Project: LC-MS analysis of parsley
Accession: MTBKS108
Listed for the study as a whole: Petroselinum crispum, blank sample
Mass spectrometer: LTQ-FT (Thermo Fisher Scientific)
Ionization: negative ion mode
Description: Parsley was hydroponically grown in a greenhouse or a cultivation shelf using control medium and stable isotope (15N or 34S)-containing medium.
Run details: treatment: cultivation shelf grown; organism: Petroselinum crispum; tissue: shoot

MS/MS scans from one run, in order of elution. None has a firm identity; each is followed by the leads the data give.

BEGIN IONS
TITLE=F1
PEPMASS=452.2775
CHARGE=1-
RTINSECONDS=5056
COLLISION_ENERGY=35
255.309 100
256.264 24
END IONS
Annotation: Tentative composition C21H43NO7P-. A better scan would help confirm this. Much of the strong signal is not assigned to this ion.

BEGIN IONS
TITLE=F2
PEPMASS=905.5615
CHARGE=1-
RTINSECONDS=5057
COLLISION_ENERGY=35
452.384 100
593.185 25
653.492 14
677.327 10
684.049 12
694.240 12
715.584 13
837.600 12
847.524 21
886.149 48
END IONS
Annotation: Tentative composition C42H87N2O14P2-. Another ion of the same compound would help confirm this.

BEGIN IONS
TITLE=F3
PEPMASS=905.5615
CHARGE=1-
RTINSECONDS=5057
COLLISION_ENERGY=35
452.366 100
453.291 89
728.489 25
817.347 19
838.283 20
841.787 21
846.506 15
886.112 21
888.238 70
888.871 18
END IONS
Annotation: Tentatively the lipid LPE 16:0 (C21H44NO7P, [2M-H]-). Another ion of the same compound would help confirm this. Confidence 0.58.
Peak assignments: 728.489 C39H71NO9P-
